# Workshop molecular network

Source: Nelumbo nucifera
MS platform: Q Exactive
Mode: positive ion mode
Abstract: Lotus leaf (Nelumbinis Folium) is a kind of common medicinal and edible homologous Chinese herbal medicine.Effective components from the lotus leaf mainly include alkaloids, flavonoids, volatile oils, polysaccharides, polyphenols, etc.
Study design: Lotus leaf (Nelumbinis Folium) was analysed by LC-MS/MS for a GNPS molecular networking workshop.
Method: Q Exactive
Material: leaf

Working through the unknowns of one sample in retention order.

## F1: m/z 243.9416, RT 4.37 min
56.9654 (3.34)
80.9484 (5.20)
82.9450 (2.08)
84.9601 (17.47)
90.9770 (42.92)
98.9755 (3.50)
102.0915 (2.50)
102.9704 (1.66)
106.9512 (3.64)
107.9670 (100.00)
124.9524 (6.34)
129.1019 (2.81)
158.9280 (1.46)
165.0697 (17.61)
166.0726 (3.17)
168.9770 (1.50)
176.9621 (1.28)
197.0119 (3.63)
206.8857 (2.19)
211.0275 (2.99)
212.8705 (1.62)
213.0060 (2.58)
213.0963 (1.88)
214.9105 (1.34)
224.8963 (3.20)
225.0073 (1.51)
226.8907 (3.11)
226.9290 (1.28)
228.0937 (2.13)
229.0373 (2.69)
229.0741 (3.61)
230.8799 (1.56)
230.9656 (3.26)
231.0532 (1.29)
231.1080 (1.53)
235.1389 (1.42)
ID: Likely inorganic or metal-containing ion. (p = 0.80)

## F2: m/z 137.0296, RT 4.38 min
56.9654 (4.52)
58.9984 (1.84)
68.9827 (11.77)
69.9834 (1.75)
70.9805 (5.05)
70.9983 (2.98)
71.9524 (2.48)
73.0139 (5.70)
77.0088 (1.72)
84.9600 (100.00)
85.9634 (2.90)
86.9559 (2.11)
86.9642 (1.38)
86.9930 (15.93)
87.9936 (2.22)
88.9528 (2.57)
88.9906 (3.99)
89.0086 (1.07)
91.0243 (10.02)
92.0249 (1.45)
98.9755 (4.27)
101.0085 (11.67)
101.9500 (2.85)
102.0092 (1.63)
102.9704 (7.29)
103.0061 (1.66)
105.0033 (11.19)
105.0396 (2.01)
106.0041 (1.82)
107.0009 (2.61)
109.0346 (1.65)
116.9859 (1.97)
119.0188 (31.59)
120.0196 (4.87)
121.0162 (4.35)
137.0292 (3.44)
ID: Precursor loses H2O to 119.0188, CH4O to 105.0033, 2 H2O to 101.0085, CH2O2 to 91.0243.

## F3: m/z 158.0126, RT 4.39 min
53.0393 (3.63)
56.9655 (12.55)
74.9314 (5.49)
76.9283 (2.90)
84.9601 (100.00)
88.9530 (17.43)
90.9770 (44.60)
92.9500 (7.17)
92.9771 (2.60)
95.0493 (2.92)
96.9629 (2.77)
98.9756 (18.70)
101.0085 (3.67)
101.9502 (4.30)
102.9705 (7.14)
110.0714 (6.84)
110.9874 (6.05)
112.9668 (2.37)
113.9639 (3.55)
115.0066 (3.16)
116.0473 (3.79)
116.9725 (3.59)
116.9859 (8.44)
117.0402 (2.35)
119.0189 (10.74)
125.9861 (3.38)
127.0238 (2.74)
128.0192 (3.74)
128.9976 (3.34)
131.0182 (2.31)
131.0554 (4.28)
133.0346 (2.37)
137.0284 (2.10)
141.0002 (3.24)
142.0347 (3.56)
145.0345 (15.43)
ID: Likely inorganic or metal-containing ion. (p = 0.80)

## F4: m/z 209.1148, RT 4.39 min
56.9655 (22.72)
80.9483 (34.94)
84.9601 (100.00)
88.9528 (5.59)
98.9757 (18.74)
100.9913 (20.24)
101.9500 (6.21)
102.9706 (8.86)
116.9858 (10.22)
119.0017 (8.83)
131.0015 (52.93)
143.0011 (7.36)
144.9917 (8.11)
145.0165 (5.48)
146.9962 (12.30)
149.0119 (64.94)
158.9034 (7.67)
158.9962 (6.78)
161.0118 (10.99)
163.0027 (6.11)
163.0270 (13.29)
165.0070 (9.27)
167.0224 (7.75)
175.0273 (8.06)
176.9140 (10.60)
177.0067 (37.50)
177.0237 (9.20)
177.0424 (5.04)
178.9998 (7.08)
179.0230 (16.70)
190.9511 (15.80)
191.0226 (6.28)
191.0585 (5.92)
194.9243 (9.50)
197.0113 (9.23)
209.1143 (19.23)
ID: Tentative composition C10H18NaO3+. This spectrum alone may not be enough to confirm it. Much of the strong signal is not assigned to this ion.

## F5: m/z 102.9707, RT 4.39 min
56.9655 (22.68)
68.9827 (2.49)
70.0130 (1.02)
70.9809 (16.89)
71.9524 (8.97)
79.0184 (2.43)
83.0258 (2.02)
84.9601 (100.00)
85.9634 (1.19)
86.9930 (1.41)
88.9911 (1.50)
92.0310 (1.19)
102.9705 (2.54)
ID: Likely inorganic or metal-containing ion. (p = 0.80)

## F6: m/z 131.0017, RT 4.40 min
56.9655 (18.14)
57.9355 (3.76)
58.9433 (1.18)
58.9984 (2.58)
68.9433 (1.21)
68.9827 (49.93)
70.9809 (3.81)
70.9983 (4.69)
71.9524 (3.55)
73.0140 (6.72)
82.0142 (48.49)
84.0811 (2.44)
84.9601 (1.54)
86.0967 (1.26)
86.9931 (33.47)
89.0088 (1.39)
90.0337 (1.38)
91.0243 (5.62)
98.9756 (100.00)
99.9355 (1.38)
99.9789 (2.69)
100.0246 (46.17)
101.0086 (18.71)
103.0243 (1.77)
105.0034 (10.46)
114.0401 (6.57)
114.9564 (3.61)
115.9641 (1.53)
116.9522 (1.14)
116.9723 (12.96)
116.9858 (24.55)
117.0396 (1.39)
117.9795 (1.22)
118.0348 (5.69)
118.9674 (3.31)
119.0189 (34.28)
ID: Likely inorganic or metal-containing ion. (p = 0.80)

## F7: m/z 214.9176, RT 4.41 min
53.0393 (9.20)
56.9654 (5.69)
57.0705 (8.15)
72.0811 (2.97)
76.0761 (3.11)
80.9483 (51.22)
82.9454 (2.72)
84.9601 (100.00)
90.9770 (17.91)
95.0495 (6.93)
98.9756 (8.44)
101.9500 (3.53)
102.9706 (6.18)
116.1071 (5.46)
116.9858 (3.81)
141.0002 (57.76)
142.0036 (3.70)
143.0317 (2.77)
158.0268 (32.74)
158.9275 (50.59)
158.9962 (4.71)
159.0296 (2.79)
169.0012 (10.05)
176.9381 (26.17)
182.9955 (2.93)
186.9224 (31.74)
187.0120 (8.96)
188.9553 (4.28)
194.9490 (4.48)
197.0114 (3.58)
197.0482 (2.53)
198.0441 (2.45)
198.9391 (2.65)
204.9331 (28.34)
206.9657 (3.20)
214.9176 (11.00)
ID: Likely inorganic or metal-containing ion. This scan alone may not settle the call. (p = 0.78)

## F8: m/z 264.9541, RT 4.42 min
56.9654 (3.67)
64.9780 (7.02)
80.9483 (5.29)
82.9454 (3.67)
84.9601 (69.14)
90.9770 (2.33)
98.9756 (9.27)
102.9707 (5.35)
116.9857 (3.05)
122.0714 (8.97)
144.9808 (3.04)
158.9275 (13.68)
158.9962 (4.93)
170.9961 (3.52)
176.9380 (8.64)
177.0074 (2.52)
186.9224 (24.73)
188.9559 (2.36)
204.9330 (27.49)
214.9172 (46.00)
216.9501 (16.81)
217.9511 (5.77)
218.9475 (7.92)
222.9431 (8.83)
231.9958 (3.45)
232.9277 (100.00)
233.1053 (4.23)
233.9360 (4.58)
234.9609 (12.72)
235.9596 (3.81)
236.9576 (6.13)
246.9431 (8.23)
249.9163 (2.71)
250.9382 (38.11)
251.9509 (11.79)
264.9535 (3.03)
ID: Likely inorganic or metal-containing ion. (p = 0.80)

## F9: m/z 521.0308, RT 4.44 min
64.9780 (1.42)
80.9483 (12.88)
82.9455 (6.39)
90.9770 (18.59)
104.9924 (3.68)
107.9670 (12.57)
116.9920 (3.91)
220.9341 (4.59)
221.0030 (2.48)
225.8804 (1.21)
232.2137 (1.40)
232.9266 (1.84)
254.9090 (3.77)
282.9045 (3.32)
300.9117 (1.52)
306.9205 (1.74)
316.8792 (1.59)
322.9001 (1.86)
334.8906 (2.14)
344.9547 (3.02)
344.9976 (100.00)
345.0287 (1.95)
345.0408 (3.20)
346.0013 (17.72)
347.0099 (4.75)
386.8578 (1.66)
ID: Ranked ion formulas (unconfirmed): C17H23NaO11PS2+ (73% of fragment height).

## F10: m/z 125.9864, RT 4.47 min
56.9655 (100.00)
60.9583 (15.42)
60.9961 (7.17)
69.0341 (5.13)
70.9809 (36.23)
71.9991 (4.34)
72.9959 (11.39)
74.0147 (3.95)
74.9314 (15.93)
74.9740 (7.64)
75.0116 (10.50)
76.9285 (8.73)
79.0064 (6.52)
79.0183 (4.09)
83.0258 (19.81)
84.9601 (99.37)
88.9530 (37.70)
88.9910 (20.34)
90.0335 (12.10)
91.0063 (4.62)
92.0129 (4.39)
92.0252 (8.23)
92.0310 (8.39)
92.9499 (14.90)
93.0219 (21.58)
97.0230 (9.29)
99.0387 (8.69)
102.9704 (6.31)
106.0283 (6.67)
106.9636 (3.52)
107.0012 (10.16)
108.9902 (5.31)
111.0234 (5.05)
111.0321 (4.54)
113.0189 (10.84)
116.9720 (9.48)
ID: Likely inorganic or metal-containing ion. This scan alone may not settle the call. (p = 0.78)

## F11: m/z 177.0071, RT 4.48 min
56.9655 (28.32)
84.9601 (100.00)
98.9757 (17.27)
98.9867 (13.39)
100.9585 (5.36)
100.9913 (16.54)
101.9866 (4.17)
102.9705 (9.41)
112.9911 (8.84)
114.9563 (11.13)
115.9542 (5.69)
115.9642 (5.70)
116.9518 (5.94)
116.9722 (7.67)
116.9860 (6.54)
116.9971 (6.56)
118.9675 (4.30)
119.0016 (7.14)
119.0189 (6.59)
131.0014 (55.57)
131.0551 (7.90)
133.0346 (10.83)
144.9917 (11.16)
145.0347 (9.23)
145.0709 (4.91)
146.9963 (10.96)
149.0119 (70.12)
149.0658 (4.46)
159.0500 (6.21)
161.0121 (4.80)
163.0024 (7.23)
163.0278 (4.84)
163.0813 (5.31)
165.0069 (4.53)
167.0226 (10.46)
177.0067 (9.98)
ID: Precursor loses CO to 149.0119, CH2O to 146.9963, CH2O2 to 131.0014.

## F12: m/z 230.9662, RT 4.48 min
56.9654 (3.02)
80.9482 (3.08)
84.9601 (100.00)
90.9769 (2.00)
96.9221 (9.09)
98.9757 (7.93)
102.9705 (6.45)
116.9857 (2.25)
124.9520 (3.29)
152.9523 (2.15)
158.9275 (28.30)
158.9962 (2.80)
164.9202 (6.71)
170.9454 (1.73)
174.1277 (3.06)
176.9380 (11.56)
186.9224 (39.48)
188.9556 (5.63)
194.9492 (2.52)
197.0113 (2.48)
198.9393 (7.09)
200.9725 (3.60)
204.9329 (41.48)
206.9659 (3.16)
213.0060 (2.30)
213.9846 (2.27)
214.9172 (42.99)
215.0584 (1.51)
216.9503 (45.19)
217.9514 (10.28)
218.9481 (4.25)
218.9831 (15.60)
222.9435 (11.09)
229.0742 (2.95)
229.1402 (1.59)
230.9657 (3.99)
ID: Likely inorganic or metal-containing ion. (p = 0.80)

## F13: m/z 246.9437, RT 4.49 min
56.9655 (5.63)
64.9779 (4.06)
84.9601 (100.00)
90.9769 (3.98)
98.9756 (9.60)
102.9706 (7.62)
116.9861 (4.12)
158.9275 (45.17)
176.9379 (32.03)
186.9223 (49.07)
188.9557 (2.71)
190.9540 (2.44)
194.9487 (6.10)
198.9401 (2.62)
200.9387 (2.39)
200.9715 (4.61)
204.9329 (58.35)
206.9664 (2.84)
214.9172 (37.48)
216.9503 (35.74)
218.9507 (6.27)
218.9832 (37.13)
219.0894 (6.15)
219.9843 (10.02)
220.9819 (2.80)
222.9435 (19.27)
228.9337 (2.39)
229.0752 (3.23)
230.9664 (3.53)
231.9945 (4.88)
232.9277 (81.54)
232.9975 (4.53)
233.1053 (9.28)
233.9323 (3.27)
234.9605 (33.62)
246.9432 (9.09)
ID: Likely inorganic or metal-containing ion. (p = 0.80)

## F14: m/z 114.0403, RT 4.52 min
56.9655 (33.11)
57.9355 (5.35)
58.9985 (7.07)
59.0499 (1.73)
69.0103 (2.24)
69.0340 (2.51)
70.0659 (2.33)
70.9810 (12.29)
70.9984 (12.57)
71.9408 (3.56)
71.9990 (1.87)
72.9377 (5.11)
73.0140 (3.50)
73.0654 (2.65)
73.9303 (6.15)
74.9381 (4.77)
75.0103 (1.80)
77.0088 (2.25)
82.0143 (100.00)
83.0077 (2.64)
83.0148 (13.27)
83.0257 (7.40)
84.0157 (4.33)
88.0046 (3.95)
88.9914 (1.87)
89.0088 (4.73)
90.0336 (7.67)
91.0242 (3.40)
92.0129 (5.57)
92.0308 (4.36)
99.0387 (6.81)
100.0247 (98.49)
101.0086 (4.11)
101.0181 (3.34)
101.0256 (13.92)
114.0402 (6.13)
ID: Reads as magnesium adduct ion (MgC3H8NO2+). (p = 0.73)

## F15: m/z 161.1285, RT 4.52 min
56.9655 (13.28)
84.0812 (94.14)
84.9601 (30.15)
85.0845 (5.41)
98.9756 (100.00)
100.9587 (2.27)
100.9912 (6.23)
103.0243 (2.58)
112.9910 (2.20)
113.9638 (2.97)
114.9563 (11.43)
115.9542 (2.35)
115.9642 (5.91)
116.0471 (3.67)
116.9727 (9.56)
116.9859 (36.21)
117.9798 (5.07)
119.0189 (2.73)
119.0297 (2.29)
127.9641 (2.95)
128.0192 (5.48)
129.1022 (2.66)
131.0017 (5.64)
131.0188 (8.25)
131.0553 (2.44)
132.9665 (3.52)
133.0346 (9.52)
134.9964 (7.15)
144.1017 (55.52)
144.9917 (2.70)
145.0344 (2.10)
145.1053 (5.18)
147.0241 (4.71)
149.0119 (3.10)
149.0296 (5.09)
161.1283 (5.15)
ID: Ion formula C7H17N2O2+; adduct and structure open. Much of the strong signal is not assigned to this ion.

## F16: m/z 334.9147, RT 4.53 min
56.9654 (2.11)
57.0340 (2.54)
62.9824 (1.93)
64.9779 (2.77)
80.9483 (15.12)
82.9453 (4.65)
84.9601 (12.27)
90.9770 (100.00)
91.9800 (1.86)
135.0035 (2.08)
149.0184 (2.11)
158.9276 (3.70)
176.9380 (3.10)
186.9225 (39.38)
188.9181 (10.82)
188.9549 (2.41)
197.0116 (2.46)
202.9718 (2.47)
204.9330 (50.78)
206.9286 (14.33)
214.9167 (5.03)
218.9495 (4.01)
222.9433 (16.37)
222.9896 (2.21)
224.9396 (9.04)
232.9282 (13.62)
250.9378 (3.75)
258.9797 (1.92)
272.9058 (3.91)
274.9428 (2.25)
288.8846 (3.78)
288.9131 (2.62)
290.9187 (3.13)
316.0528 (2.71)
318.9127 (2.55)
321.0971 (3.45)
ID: Likely inorganic or metal-containing ion. (p = 0.80)
